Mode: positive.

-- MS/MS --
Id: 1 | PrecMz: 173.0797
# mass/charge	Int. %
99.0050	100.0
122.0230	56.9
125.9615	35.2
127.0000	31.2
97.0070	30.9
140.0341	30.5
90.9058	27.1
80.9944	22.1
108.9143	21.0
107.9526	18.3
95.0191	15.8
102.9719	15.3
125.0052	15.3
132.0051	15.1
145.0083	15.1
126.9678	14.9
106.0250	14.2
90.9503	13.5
Tentative composition C8H13O4+. A better scan would help confirm this. Some main peaks are unassigned, so the spectrum may be mixed. Elutes at 142 s.

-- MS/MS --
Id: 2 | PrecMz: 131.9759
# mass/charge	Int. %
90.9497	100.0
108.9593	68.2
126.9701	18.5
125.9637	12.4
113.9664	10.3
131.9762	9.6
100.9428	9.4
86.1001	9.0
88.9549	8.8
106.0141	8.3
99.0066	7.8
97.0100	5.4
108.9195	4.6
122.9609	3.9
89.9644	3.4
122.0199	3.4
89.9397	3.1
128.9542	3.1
Reads as inorganic or metal-containing ion. Elutes at 418 s.

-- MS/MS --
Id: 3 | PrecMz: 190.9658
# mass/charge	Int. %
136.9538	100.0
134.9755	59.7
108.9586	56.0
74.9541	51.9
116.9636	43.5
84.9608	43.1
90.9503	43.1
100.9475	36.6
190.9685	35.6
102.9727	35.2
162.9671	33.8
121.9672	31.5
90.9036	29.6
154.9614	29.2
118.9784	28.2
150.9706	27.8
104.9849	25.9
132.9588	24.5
Reads as inorganic or metal-containing ion. A better scan would help confirm this. Elutes at 25 s.

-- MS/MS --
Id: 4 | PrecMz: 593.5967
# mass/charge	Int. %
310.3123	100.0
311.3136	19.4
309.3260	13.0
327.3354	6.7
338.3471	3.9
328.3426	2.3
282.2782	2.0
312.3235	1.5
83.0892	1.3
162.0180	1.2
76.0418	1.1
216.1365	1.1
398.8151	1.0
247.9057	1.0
[M+H]+ of C38H76N2O2; a weak lead is CCCCCCCCCCCCCCCCCC(=O)NCCNC(=O)CCCCCCCCCCCCCCCCC or something close to it. Likely class: Fatty Acyls. Elutes at 293 s.
Structure candidates for C38H76N2O2 [M+H]+, most likely first: CCCCCCCCCCCCCCCCCC(=O)NCCNC(=O)CCCCCCCCCCCCCCCCC (0.53) | none of these (0.47)

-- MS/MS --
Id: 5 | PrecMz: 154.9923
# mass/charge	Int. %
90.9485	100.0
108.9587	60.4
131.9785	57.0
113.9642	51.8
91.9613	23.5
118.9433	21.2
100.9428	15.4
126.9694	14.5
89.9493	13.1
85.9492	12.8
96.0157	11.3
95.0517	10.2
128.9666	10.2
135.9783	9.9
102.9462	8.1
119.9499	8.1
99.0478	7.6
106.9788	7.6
Reads as inorganic or metal-containing ion. Elutes at 417 s.

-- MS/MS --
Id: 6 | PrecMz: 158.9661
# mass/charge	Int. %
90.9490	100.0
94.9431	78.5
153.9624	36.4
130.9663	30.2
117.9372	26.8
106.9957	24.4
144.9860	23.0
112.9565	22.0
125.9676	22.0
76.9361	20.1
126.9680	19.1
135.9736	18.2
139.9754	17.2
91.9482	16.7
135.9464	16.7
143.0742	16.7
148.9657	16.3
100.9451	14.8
Reads as inorganic or metal-containing ion. A better scan would help confirm this. Elutes at 380 s.

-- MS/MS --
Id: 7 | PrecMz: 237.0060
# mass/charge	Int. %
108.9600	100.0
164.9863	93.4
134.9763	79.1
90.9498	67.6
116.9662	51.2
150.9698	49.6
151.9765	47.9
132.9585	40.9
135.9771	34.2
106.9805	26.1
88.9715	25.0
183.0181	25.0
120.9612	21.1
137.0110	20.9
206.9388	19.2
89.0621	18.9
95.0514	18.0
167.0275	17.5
No formula scored well. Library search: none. Elutes at 31 s.

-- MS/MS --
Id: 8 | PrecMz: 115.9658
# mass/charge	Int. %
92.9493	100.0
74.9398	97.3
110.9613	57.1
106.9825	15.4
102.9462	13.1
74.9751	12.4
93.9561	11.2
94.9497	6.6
Reads as inorganic or metal-containing ion. Elutes at 178 s.

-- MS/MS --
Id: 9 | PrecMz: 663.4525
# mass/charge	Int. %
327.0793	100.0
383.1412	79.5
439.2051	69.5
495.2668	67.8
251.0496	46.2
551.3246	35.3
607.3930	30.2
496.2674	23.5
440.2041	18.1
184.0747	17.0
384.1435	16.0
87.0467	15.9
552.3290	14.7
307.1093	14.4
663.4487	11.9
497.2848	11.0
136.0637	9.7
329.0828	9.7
Mass differences fit C4H8 to 607.3930. [M+H]+ of C42H63O4P; probably Tris(2,4-di-tert-butylphenyl)phosphate, CC(C)(C)c1ccc(OP(=O)(Oc2ccc(C(C)(C)C)cc2C(C)(C)C)Oc2ccc(C(C)(C)C)cc2C(C)(C)C)c(C(C)(C)C)c1 or a near isomer. Likely class: Organic phosphoric acids and derivatives. Elutes at 292 s.
Structure candidates for C42H63O4P [M+H]+, most likely first: Tris(2,4-di-tert-butylphenyl)phosphate, CC(C)(C)c1ccc(OP(=O)(Oc2ccc(C(C)(C)C)cc2C(C)(C)C)Oc2ccc(C(C)(C)C)cc2C(C)(C)C)c(C(C)(C)C)c1 (0.39) | tris(3,5-ditert-butylphenyl) phosphate, CC(C)(C)c1cc(OP(=O)(Oc2cc(C(C)(C)C)cc(C(C)(C)C)c2)Oc2cc(C(C)(C)C)cc(C(C)(C)C)c2)cc(C(C)(C)C)c1 (0.03) | none of these (0.58)

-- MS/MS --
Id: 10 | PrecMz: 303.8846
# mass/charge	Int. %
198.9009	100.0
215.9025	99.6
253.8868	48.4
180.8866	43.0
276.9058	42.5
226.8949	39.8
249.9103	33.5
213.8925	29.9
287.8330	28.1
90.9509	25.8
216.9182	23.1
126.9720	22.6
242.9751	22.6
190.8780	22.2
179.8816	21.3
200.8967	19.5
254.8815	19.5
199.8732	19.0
Ranked ion formulas (unconfirmed): C4H5Cl2KNO6S+ 0.67. Top candidate: [M+K]+ of C4H5Cl2NO6S. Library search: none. Elutes at 402 s.

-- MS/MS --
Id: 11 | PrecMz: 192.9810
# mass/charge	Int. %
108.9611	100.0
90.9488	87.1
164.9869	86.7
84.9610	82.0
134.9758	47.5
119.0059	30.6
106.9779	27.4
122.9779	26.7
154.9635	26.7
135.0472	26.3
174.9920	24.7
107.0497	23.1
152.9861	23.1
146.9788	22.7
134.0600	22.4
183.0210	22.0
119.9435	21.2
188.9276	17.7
Reads as inorganic or metal-containing ion. A better scan would help confirm this. Elutes at 19 s.

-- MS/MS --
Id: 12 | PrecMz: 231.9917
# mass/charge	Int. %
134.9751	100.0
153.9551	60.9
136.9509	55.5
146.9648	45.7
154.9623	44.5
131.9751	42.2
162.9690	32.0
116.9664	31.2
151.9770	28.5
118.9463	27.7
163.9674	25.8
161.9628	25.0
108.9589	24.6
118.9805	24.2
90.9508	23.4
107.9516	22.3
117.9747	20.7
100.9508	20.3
Reads as inorganic or metal-containing ion. A better scan would help confirm this. Elutes at 25 s.

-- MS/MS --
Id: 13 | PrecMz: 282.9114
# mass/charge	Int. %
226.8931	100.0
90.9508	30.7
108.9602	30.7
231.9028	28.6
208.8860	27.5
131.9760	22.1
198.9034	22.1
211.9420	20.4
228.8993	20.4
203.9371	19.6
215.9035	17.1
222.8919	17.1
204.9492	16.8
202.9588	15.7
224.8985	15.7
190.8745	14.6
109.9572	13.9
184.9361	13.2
Mass differences fit C2H4O2 to 222.8919, H3PO4 to 184.9361. No formula scored well. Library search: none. Elutes at 415 s.

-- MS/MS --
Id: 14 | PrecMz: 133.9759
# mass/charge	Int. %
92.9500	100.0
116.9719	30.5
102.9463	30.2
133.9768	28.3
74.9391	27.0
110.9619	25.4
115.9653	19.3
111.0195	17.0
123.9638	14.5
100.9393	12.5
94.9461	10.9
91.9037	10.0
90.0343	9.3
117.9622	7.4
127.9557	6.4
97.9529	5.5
Reads as inorganic or metal-containing ion. Elutes at 245 s.

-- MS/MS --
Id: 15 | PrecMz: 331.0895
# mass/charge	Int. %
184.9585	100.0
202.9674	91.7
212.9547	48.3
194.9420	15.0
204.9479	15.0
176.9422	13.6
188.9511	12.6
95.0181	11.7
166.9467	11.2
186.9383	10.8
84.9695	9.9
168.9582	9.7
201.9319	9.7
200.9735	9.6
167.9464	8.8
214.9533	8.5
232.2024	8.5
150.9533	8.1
Likely iron adduct ion: FeC13H25NO3S+. A better scan would help confirm this. Elutes at 185 s.

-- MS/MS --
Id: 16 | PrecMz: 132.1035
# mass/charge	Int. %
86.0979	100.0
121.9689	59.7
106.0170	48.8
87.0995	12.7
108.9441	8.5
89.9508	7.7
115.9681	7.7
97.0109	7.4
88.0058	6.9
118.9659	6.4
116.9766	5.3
Mass differences fit CH2O2 to 86.0979. No formula scored well. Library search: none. Elutes at 282 s.

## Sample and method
MS platform: maXis
Run details: run type: blank
Title: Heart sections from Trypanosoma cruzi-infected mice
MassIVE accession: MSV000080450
